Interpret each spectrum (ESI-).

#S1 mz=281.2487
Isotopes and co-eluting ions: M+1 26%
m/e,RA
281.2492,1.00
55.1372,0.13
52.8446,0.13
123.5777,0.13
Composition C18H33O2-; not identified further. A better scan would help confirm this. Retention 8 s. CE 77.

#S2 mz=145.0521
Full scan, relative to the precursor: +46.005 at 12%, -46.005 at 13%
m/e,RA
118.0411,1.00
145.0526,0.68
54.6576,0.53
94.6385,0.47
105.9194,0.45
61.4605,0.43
Composition C7H5N4-; not identified further. A better scan would help confirm this. Some main peaks are unassigned, so the spectrum may be mixed. Retention 8 s. CE 77.

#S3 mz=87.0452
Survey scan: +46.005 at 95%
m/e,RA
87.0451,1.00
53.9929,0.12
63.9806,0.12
Tentative composition C4H7O2-. A better scan would help confirm this. Retention 9 s. CE 77.

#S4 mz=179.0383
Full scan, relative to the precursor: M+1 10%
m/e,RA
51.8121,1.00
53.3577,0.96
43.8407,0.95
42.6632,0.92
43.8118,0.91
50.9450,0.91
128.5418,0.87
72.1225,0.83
Tentative composition C6H11O4S-. A better scan would help confirm this. Some main peaks are unassigned, so the spectrum may be mixed. Retention 9 s. CE 77.

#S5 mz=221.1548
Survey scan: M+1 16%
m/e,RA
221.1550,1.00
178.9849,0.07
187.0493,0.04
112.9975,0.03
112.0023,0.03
Composition C14H21O2-; not identified further. Possibly formed in the source. Retention 9 s. CE 77.

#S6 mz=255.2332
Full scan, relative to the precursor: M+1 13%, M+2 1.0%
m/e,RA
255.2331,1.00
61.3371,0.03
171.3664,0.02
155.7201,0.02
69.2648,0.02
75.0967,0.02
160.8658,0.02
Composition C16H31O2-; not identified further. A better scan would help confirm this. Retention 9 s. CE 77.

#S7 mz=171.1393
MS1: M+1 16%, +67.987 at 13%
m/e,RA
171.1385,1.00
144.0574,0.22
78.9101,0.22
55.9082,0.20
Tentative composition C10H19O2-. Retention 9 s. CE 77.

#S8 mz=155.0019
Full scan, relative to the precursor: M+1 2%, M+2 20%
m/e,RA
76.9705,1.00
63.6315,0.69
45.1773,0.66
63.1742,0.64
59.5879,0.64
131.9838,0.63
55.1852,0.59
Composition C3H7O5S-; not identified further. A better scan would help confirm this. Retention 10 s. CE 77.

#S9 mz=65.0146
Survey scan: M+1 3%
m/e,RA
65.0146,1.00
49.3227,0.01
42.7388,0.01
Composition C3HN2-; not identified further. A better scan would help confirm this. Retention 10 s. CE 77.

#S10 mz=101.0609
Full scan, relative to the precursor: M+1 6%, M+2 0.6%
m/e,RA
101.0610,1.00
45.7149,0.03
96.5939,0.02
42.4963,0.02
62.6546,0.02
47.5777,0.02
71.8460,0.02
Composition C5H9O2-; not identified further. A better scan would help confirm this. Retention 10 s. CE 77.

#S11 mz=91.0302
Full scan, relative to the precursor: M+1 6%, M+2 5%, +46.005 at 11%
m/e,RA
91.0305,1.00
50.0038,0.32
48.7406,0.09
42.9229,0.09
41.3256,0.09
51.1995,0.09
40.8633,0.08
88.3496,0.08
Composition C5H3N2-; not identified further. A better scan would help confirm this. Retention 10 s. CE 77.

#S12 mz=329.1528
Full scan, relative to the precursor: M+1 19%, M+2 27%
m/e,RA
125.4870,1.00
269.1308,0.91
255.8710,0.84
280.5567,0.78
Composition C17H26ClO4-; not identified further. Another ion of the same compound would help confirm this. Some main peaks are unassigned, so the spectrum may be mixed. Retention 11 s. CE 77.

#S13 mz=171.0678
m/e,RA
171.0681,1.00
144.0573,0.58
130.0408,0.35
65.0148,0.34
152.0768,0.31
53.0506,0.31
Likely formula C9H8N4 ([M-H]-, ion C9H7N4-). The spectrum may be mixed. Retention 11 s. CE 77.
Chance of each structure for C9H8N4 [M-H]-: 0.07 C=C1CC(C)=NC(C#N)=C(C#N)N1; 0.05 2-[5-(1H-pyrrol-2-yl)-1H-imidazol-2-yl]acetonitrile, N#CCc1ncc(-c2ccc[nH]2)[nH]1; 0.04 2-[2-(2H-pyrrol-3-yl)-1H-imidazol-5-yl]acetonitrile, N#CCc1cnc(C2=CC=NC2)[nH]1; 0.84 none of these

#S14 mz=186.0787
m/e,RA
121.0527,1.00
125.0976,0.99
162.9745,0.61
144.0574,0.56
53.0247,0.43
Main product ions: 144.0574 C8H6N3-, 121.0527 C5H5N4-. Likely formula C9H9N5 ([M-H]-, ion C9H8N5-). Retention 11 s. CE 77.

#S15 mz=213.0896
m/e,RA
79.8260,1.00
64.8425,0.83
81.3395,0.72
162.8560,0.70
Tentative composition C10H9N6-. A better scan would help confirm this. Some main peaks are unassigned, so the spectrum may be mixed. The spectrum may be mixed. Retention 11 s. CE 77.

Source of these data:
Instrument: Thermo Orbitrap Exploris 240
Sample: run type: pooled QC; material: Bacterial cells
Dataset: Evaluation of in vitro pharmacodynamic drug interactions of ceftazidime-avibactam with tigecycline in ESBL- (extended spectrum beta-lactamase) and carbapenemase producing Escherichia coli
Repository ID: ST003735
